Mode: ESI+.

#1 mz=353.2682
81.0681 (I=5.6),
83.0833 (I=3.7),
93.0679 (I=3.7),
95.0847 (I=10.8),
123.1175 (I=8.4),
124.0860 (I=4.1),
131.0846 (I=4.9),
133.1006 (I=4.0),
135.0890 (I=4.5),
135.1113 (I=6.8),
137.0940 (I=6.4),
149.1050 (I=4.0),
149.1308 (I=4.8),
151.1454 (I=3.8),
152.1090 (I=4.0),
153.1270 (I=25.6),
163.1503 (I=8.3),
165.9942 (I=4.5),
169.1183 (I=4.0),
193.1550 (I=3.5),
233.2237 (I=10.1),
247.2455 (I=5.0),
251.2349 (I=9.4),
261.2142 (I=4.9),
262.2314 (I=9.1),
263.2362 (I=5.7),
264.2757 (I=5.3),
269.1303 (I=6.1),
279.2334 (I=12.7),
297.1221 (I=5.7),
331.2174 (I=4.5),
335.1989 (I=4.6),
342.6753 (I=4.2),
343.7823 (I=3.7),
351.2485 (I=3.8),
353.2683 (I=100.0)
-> Tentative composition C21H37O4+. Observed at 7.7 min.

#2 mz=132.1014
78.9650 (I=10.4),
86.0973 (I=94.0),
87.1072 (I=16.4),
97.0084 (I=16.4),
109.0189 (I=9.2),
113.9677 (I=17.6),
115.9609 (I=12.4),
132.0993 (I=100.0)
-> By mass alone: 86.0973 C5H12N+. Often a marker: 86.0973 (leucine or isoleucine immonium); isomers are possible. Tentative formulas, best first: C6H14NO2+ (31% of fragment height). Observed at 7.8 min.

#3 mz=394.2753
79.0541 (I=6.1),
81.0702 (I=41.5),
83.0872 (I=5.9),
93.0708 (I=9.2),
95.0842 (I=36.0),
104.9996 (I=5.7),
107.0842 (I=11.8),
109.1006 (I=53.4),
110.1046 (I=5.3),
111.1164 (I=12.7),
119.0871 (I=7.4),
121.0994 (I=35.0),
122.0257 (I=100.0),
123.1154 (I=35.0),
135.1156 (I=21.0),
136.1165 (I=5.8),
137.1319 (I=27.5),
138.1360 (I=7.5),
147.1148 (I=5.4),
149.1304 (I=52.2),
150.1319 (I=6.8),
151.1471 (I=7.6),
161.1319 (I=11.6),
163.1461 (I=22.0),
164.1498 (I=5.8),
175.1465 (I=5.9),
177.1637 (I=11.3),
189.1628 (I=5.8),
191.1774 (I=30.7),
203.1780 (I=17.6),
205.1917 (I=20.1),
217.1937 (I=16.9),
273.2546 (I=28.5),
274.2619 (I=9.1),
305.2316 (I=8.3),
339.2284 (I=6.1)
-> [M+H]+ of C23H39NO2S; best candidate, uncertain: S-geranylgeranyl-cysteine, CC(C)=CCCC(C)=CCCC(C)=CCCC(C)=CCSCC(N)C(=O)O. Likely class: Prenol lipids. Observed at 7.7 min.
Structure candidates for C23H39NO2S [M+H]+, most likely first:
  S-geranylgeranyl-cysteine, CC(C)=CCCC(C)=CCCC(C)=CCCC(C)=CCSCC(N)C(=O)O 0.56
  CC(C)=CCCC(C)=CCC(C=C(C)CCC=C(C)C)SCC(N)C(=O)O 0.06
  CC(C)=CCCC(C)=CCCC(C)=CCCC(C)=CCNC(CS)C(=O)O 0.05
  CC(C)=CCCC(C)=CCCC(C)=CCCC(C)=CCOC(=O)C(N)CS 0.03
  something else 0.30
Peaks:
  m/z 79.0541 C6H7+
  m/z 81.0702 C6H9+
  m/z 93.0708 C7H9+
  m/z 95.0842 C7H11+
  m/z 104.9996 C3H5O2S+
  m/z 107.0842 C8H11+
  m/z 109.1006 C8H13+
  m/z 111.1164 C8H15+
  m/z 119.0871 C6H15S+
  m/z 121.0994 C9H13+
  m/z 122.0257 C3H8NO2S+
  m/z 123.1154 C9H15+
  m/z 135.1156 C10H15+
  m/z 137.1319 C10H17+
  m/z 147.1148 C11H15+
  m/z 149.1304 C11H17+
  m/z 151.1471 C11H19+
  m/z 161.1319 C12H17+
  m/z 163.1461 C12H19+
  m/z 175.1465 C13H19+
  m/z 177.1637 C13H21+
  m/z 189.1628 C14H21+
  m/z 191.1774 C14H23+
  m/z 203.1780 C15H23+
  m/z 217.1937 C16H25+
  m/z 273.2546 C20H33+

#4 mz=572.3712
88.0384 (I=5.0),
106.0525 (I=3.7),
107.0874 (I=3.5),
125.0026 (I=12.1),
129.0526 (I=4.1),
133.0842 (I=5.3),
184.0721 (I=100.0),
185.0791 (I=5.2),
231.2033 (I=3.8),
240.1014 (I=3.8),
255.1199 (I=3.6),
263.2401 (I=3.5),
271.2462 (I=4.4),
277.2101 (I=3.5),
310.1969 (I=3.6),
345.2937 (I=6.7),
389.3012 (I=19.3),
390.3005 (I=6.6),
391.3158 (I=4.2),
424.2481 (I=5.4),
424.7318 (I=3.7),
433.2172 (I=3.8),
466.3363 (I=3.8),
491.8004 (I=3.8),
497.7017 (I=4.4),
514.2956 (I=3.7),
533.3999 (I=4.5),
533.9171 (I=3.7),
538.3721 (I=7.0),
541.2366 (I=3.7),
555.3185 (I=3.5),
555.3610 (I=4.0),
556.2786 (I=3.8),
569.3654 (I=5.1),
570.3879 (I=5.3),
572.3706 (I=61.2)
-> Likely formula C30H54NO7P ([M+H]+, ion C30H55NO7P+). Likely class: Glycerophospholipids. Observed at 7.9 min.
Peaks:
  m/z 88.0384 C3H6NO2+
  m/z 129.0526 C6H9O3+
  m/z 184.0721 C5H15NO4P+
  m/z 185.0791 C9H13O4+
  m/z 389.3012 C25H41O3+
  m/z 390.3005 C24H40NO3+
  m/z 391.3158 C25H43O3+
  m/z 572.3706 C30H55NO7P+ (precursor)

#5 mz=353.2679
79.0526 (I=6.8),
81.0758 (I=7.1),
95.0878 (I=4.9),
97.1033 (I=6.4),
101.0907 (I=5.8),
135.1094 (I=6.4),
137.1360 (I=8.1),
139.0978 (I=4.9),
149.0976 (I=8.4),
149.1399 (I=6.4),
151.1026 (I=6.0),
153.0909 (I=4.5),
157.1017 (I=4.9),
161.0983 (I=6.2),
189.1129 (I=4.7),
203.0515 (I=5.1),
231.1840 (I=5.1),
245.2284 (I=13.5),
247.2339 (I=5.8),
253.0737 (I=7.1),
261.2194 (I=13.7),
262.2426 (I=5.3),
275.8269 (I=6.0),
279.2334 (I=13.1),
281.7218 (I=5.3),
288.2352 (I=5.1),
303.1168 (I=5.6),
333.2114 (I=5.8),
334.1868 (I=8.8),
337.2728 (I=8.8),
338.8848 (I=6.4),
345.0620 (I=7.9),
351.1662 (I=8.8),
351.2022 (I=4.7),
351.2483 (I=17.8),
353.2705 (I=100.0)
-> Tentative composition C21H37O4+. Observed at 7.7 min.

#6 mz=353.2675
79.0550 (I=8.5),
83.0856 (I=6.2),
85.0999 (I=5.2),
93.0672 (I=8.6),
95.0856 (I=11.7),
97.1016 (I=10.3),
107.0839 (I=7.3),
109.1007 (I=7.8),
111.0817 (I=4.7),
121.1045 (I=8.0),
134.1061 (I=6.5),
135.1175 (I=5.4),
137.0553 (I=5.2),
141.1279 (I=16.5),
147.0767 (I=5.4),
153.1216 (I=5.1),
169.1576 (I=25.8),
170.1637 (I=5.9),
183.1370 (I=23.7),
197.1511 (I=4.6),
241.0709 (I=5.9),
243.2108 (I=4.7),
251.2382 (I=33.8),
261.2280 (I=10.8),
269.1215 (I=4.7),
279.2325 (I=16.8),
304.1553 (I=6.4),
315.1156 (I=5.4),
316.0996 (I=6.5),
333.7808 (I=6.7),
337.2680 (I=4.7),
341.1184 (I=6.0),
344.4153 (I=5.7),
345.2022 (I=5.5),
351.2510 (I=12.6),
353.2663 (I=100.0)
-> Tentative composition C21H37O4+. Observed at 7.7 min.

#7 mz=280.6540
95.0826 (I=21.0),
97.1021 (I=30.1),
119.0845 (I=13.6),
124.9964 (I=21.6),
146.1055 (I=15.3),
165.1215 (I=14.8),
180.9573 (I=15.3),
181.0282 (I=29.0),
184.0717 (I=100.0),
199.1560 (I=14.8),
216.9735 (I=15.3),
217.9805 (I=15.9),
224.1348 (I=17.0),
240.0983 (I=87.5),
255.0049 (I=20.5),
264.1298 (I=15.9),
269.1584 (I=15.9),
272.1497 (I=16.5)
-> Reads as inorganic or metal-containing ion. A better scan would help confirm this. Observed at 7.7 min.

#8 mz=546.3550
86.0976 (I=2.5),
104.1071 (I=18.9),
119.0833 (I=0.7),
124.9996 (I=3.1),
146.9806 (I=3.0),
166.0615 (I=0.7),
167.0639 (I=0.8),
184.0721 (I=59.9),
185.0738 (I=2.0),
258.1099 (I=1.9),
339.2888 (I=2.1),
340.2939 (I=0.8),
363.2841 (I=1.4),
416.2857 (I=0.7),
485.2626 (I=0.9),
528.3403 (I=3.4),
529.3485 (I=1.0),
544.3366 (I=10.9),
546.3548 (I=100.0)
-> Probably LPC 20:3, C28H52NO7P, as [M+H]+. Observed at 7.6 min.
Peaks:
  m/z 104.1071 C5H14NO+
  m/z 124.9996 C2H6O4P+
  m/z 184.0721 C5H15NO4P+
  m/z 528.3403 C28H51NO6P+ (loss of H2O)
  m/z 546.3548 C28H53NO7P+ (precursor)

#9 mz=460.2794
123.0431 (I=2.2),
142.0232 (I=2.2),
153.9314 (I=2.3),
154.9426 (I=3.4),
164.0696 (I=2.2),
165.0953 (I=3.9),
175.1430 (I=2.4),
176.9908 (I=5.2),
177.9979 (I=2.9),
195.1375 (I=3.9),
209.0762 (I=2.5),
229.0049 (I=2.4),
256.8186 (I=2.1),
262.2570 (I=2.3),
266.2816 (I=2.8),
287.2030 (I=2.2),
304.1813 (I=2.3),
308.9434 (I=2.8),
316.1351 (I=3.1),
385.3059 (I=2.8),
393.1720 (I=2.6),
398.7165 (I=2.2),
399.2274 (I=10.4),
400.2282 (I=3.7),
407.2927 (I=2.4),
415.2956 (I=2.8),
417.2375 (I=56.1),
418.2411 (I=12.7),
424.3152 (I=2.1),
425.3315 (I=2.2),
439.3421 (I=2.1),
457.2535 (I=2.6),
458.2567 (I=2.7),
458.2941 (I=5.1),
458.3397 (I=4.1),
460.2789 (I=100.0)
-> Tentatively the lipid LPE O-16:1 (C21H44NO6P, [M+Na]+). Observed at 7.8 min.
Peaks:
  m/z 176.9908 C3H7NaO5P+
  m/z 195.1375 C12H19O2+
  m/z 266.2816 C18H36N+
  m/z 399.2274 C19H37NaO5P+ (loss of C2H7NO)
  m/z 407.2927 C21H44O5P+ (loss of NNaO)
  m/z 417.2375 C19H39NaO6P+ (loss of C2H5N)
  m/z 460.2789 C21H44NNaO6P+ (precursor)

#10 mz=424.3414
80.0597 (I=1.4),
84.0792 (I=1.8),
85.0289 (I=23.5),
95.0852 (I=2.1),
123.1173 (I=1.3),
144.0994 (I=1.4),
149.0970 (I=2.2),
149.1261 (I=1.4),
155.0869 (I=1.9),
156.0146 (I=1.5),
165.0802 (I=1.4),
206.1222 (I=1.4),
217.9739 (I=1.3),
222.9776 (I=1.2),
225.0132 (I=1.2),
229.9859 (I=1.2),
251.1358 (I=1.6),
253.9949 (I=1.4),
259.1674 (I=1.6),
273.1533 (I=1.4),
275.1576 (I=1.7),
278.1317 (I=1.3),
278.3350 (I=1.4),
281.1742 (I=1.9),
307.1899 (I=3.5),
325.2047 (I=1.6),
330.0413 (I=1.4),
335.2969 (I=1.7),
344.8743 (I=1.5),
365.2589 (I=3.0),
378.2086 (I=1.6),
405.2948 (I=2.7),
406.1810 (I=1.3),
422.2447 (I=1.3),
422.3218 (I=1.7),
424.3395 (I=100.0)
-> Tentative composition C25H46NO4+. Likely class: Fatty Acyls. Observed at 7.7 min.
Peaks:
  m/z 84.0792 C5H10N+
  m/z 85.0289 C4H5O2+
  m/z 95.0852 C7H11+
  m/z 123.1173 C9H15+
  m/z 281.1742 C16H25O4+
  m/z 424.3395 C25H46NO4+ (precursor)

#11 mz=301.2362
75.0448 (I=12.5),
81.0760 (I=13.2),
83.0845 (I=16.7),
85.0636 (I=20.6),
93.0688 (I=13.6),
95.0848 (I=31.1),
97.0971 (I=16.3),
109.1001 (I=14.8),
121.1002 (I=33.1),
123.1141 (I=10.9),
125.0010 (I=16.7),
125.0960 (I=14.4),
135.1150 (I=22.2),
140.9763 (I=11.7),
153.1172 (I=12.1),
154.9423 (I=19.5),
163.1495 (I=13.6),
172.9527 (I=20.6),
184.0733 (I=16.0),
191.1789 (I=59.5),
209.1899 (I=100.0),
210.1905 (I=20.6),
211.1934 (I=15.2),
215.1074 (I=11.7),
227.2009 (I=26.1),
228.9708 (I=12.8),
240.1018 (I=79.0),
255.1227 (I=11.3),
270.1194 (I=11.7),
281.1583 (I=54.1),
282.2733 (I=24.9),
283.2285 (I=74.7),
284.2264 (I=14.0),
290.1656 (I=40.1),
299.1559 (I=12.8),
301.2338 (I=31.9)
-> Tentatively the lipid MG 14:1 (C17H32O4, [M+H]+). Observed at 7.6 min.

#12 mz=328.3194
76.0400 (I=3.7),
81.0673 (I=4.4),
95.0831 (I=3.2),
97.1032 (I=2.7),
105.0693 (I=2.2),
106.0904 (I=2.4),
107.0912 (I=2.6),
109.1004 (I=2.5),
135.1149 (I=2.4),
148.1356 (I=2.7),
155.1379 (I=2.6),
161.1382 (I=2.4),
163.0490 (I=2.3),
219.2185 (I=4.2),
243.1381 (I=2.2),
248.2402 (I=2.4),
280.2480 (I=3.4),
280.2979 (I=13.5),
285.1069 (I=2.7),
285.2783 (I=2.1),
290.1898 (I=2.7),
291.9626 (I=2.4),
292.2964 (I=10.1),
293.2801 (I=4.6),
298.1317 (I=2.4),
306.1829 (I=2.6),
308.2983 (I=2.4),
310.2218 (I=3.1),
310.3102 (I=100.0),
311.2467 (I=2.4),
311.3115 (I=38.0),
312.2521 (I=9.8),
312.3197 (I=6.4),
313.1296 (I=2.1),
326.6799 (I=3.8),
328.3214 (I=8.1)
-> Likely formula C20H41NO2 ([M+H]+, ion C20H42NO2+). Observed at 7.9 min.
Structure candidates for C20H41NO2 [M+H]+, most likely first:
  N,N-Dimethylsphingosine, CCCCCCCCCCCCCC=CC(O)C(CO)N(C)C 0.07
  2-(methylamino)nonadec-4-ene-1,3-diol, CCCCCCCCCCCCCCC=CC(O)C(CO)NC 0.04
  something else 0.89
Peaks:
  m/z 280.2979 C19H38N+ (loss of CH4O2)
  m/z 292.2964 C20H38N+ (loss of 2 H2O)
  m/z 293.2801 C20H37O+ (loss of H2O + NH3)
  m/z 310.3102 C20H40NO+ (loss of H2O)
  m/z 328.3214 C20H42NO2+ (precursor)

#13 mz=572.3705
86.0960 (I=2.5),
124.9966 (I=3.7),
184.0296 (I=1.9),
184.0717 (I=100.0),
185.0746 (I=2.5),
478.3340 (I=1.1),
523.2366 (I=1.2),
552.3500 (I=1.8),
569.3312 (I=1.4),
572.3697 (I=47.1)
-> Tentatively the lipid LPC 22:4 (C30H54NO7P, [M+H]+). Observed at 7.9 min.
Peaks:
  m/z 184.0717 C5H15NO4P+
  m/z 572.3697 C30H55NO7P+ (precursor)

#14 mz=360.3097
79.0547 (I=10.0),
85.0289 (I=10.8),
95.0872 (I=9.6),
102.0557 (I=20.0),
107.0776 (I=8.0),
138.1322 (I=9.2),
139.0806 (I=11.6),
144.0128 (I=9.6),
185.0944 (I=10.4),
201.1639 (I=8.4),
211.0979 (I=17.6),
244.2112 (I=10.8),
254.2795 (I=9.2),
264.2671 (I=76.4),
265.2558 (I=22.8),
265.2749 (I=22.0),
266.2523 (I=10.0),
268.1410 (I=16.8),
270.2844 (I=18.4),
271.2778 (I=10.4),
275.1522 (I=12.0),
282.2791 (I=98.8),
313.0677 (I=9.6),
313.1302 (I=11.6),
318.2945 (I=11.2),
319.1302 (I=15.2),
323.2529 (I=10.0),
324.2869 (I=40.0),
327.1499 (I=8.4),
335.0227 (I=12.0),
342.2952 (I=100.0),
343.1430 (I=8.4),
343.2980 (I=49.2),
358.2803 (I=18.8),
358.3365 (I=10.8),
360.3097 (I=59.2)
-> Likely formula C20H41NO4 ([M+H]+, ion C20H42NO4+). Observed at 7.8 min.

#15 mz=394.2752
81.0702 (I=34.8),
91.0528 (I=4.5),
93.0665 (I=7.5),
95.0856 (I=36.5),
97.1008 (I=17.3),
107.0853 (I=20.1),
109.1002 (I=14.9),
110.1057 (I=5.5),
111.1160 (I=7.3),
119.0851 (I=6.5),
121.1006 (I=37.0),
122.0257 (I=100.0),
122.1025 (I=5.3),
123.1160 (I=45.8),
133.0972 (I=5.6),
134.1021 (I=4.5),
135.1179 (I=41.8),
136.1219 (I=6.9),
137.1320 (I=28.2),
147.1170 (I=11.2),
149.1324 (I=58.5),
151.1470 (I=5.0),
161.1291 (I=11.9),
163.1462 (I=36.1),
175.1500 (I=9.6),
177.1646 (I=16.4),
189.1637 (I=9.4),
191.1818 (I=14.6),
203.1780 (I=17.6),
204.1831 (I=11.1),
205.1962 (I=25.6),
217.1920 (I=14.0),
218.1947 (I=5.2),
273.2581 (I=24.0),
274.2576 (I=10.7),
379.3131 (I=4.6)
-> [M+H]+ of C23H39NO2S; best candidate, uncertain: S-geranylgeranyl-cysteine, CC(C)=CCCC(C)=CCCC(C)=CCCC(C)=CCSCC(N)C(=O)O. Likely class: Prenol lipids. Observed at 7.7 min.
Structure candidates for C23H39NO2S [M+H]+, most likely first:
  S-geranylgeranyl-cysteine, CC(C)=CCCC(C)=CCCC(C)=CCCC(C)=CCSCC(N)C(=O)O 0.56
  CC(C)=CCCC(C)=CCC(C=C(C)CCC=C(C)C)SCC(N)C(=O)O 0.06
  CC(C)=CCCC(C)=CCCC(C)=CCCC(C)=CCNC(CS)C(=O)O 0.05
  CC(C)=CCCC(C)=CCCC(C)=CCCC(C)=CCOC(=O)C(N)CS 0.03
  something else 0.30
Peaks:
  m/z 81.0702 C6H9+
  m/z 91.0528 C7H7+
  m/z 95.0856 C7H11+
  m/z 97.1008 C7H13+
  m/z 107.0853 C8H11+
  m/z 109.1002 C8H13+
  m/z 111.1160 C8H15+
  m/z 119.0851 C9H11+
  m/z 121.1006 C9H13+
  m/z 122.0257 C3H8NO2S+
  m/z 123.1160 C9H15+
  m/z 137.1320 C10H17+
  m/z 147.1170 C11H15+
  m/z 149.1324 C11H17+
  m/z 151.1470 C11H19+
  m/z 163.1462 C12H19+
  m/z 175.1500 C10H23S+
  m/z 189.1637 C14H21+
  m/z 203.1780 C15H23+
  m/z 217.1920 C16H25+
  m/z 274.2576 C16H36NS+

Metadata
Species: Mus musculus
Acquired on: maXis
Extract: ethanol-water (9:1)
Material: feces
Health: NASH, obesity, HCC
Genotype: wild type
Treatment: high-fat diet
Strain: C57Bl/6
Method: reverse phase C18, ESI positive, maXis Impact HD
Time: 11 months
Antibiotics: none
Title: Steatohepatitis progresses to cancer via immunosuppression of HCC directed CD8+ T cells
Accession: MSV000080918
